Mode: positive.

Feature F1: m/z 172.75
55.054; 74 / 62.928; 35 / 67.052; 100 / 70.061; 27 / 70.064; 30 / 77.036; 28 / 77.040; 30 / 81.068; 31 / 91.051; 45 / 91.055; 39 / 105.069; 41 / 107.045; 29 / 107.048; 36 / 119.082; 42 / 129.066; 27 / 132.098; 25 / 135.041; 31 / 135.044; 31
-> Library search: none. Formula: undetermined. tR 11.5 min.

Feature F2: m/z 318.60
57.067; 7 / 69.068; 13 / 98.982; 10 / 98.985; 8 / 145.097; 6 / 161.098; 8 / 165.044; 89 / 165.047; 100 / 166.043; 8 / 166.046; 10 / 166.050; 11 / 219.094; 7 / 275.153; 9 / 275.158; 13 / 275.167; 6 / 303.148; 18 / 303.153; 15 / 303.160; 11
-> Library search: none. Formula: undetermined. tR 11.4 min.

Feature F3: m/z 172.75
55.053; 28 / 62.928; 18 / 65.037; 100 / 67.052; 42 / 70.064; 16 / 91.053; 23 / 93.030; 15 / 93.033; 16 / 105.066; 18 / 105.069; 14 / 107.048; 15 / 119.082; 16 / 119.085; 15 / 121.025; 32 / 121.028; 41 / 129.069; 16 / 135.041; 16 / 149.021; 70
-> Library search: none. Formula: undetermined. tR 11.4 min.

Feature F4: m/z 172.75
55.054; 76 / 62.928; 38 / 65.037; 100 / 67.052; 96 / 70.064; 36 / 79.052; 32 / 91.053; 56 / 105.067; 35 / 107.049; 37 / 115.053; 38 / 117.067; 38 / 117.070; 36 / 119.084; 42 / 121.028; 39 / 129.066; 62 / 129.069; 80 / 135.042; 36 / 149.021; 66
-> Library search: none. Formula: undetermined. tR 11.4 min.

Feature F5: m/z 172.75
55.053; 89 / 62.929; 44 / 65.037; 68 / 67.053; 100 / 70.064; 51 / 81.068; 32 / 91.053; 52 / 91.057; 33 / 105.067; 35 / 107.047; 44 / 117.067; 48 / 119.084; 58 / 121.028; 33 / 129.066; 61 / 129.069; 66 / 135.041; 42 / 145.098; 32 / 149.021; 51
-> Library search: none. Formula: undetermined. tR 11.4 min.

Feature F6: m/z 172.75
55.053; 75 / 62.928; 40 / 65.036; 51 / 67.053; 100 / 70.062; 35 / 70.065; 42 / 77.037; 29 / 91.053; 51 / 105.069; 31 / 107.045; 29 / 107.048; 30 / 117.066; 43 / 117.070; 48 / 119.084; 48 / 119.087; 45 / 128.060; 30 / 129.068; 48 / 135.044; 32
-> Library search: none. Formula: undetermined. tR 11.4 min.

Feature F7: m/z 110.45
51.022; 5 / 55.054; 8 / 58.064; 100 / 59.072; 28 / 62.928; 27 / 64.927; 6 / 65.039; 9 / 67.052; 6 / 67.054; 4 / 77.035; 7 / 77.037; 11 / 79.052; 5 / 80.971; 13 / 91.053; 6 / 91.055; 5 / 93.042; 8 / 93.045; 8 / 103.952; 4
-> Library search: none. Formula: undetermined. tR 11.5 min.

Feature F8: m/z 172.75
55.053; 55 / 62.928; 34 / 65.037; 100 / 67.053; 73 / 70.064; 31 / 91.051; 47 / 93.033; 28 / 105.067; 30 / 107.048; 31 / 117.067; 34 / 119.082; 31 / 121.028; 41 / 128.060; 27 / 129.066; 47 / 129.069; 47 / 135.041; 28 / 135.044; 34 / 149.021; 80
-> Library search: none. Formula: undetermined. tR 11.4 min.

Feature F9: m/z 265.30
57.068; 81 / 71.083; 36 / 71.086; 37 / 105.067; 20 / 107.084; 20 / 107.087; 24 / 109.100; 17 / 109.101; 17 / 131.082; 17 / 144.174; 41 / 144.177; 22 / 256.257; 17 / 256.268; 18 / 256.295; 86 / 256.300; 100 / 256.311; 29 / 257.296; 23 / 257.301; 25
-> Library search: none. Formula: undetermined. tR 11.5 min.

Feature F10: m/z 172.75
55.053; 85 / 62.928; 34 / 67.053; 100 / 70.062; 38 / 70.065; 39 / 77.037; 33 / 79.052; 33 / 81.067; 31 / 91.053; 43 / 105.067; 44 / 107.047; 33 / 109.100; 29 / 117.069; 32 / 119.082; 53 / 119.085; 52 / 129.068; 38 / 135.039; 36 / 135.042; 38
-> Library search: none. Formula: undetermined. tR 11.5 min.

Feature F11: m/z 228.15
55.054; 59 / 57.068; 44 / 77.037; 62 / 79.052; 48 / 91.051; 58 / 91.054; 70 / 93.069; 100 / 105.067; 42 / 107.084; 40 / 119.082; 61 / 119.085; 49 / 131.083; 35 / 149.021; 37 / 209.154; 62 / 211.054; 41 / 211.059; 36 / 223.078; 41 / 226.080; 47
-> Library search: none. Formula: undetermined. Low-mass fragments fit 119.085 C9H11+, 91.054 C7H7+. Possible markers: 91.054 (benzyl or tropylium). tR 11.4 min.

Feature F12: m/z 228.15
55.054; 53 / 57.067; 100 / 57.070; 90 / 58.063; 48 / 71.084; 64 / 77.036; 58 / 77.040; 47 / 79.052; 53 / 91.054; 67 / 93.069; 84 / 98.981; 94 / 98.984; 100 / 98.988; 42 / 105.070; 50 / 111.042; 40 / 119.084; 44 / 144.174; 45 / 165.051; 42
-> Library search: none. Formula: undetermined. Low-mass fragments fit 105.070 C8H9+, 91.054 C7H7+, 57.070 C4H9+. Possible markers: 91.054 (benzyl or tropylium). tR 11.5 min.

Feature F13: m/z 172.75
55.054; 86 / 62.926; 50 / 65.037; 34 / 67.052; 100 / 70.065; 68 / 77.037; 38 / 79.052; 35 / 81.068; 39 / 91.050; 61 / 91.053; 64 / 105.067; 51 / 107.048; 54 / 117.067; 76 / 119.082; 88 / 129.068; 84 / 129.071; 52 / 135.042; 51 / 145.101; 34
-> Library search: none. Formula: undetermined. tR 11.5 min.

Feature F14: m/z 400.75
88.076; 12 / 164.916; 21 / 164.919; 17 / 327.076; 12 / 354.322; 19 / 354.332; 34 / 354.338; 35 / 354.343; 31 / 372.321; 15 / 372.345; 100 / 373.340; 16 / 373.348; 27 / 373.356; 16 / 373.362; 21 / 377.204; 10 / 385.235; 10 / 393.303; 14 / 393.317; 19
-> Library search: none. Formula: undetermined. Low-mass fragments fit 88.076 C4H10NO+. tR 11.4 min.

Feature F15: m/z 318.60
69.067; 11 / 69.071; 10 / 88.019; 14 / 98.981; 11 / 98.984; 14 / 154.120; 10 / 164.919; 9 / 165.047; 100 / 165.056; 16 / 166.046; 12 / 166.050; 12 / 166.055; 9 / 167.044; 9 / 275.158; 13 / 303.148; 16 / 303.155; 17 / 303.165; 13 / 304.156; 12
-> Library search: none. Formula: undetermined. tR 11.4 min.

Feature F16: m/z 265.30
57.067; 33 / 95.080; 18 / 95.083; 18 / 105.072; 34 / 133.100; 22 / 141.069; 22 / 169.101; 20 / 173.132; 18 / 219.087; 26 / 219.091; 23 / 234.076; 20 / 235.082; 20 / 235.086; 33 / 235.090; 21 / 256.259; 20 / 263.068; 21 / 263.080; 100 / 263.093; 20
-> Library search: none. Formula: undetermined. tR 11.4 min.

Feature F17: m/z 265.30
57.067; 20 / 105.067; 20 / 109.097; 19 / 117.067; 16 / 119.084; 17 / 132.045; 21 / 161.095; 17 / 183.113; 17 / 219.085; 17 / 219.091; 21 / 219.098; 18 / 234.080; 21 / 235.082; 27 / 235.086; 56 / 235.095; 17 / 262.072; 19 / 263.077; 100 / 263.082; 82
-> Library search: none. Formula: undetermined. tR 11.4 min.

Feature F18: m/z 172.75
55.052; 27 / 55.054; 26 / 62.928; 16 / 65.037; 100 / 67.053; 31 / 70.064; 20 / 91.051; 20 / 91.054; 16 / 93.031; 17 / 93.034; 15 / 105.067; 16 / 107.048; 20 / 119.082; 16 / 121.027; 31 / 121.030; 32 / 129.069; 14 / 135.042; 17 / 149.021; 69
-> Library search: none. Formula: undetermined. tR 11.4 min.

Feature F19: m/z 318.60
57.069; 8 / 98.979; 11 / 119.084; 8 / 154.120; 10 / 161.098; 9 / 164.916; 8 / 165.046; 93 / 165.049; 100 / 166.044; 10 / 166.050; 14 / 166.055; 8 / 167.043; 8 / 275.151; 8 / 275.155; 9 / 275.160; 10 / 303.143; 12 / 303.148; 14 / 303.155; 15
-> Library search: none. Formula: undetermined. Low-mass fragments fit 57.069 C4H9+. tR 11.4 min.

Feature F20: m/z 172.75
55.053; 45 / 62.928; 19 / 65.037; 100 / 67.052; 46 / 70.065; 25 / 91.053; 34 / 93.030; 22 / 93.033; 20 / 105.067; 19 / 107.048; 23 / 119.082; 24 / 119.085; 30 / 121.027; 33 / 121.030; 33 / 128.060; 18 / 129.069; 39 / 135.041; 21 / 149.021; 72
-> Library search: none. Formula: undetermined. tR 11.4 min.

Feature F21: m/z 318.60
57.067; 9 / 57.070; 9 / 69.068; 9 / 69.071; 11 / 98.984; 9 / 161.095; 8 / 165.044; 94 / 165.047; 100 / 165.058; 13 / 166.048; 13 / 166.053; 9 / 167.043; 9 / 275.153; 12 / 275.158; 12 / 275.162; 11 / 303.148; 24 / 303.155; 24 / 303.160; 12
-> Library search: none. Formula: undetermined. Low-mass fragments fit 57.070 C4H9+. tR 11.4 min.

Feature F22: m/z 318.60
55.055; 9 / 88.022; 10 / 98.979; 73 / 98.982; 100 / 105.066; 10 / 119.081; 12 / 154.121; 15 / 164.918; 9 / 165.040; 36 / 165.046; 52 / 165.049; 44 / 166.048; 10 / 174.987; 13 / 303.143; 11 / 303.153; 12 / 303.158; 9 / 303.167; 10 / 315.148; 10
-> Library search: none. Formula: undetermined. Low-mass fragments fit 105.066 C3H9N2O2+, 55.055 C4H7+. tR 11.5 min.

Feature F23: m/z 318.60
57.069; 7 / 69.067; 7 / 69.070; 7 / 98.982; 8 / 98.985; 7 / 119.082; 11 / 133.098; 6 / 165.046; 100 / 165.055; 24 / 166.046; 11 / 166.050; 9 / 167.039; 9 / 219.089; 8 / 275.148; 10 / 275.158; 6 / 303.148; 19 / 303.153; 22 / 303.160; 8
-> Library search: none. Formula: undetermined. Low-mass fragments fit 69.070 C5H9+, 57.069 C4H9+. tR 11.4 min.

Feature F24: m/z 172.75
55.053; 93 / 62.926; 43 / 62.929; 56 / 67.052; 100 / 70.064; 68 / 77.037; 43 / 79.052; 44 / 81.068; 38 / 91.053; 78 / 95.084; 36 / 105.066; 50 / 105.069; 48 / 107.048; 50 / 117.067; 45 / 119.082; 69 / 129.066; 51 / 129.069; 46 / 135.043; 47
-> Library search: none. Formula: undetermined. tR 11.5 min.

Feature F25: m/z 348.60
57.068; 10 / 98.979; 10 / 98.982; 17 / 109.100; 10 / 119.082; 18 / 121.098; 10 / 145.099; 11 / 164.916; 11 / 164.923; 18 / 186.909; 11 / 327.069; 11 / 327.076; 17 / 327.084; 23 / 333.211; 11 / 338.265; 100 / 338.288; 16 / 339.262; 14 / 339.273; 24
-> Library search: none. Formula: undetermined. Low-mass fragments fit 121.098 C4H13N2O2+. tR 11.4 min.

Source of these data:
Source given for the study: Water
Study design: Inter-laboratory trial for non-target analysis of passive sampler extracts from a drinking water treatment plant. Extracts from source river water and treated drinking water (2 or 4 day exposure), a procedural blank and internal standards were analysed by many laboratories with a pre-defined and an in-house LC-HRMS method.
Material: drinking water passive sampler extract
Method: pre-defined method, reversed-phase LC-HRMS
